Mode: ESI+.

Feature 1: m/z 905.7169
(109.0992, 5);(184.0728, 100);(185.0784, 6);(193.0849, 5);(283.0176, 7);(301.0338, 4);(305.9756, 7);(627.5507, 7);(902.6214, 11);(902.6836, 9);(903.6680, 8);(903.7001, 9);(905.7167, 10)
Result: A weak lead: PC O-46:6, C54H98NO7P, [M+H]+. The selected precursor is its M+1 isotope peak. RT = 640 s

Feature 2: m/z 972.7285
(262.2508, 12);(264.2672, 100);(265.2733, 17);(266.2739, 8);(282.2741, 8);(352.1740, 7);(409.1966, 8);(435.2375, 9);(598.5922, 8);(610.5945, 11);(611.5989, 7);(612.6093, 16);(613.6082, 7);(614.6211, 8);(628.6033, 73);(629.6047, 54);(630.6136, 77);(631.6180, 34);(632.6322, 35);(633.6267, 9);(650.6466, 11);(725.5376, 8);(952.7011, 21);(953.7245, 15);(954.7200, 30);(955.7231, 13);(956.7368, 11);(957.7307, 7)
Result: Peaks explained: 954.7200 C54H100NO12+, 632.6322 C42H82NO2+, 629.6047 C39H81O5+, 614.6211 C42H80NO+, 435.2375 C24H35O7+, 264.2672 C18H34N+. C54H102NO13+; most likely C54H101NO13 as [M+H]+. No structure assigned. RT = 680 s

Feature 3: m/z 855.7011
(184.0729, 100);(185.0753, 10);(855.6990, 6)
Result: Probably PC O-42:3, C50H96NO7P, as [M+H]+. The selected precursor is its M+1 isotope peak. RT = 647 s

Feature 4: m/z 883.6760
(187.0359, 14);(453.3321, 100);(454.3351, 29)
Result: Ion formula probably C56H92NaO6+. This ion alone may not settle the call. RT = 662 s

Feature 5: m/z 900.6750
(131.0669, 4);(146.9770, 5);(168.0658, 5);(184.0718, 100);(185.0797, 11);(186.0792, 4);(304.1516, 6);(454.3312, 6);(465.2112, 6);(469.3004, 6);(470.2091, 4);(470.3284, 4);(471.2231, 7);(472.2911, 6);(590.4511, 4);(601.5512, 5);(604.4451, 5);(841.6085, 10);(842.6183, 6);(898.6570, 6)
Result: Ion formula probably C52H96NNaO7P+. This ion alone may not settle the call. RT = 664 s

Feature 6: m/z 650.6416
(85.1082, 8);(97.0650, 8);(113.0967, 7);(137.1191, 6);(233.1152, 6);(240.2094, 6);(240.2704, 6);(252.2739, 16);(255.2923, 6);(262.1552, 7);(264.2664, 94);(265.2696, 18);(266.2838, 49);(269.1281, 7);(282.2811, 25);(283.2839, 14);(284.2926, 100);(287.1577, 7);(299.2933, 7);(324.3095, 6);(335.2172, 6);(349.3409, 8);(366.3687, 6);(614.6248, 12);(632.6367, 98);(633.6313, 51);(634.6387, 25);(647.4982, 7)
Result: Fragments: 299.2933 C19H39O2+, 266.2838 C18H36N+, 97.0650 C6H9O+. Composition C42H84NO3+; not identified further. RT = 628 s

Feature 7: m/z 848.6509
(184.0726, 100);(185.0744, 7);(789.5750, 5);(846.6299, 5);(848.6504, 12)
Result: A weak lead: PC O-42:6, C50H90NO7P, [M+H]+. This scan alone may not settle the call. RT = 545 s

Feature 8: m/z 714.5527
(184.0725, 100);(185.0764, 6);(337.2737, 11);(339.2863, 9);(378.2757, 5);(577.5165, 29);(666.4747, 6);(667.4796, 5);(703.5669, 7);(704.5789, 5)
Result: Ion formula probably C39H77N3O6P+. This ion alone may not settle the call. RT = 565 s

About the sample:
Organism: Homo sapiens
Mass spectrometer: maXis
Material: sputum
Extract: ethyl acetate and methanol
Method: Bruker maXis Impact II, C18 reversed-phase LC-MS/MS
Clinical group: cystic fibrosis
Study: Longitudinal CF Sputum Samples
Tags: Cystic Fibrosis
Repository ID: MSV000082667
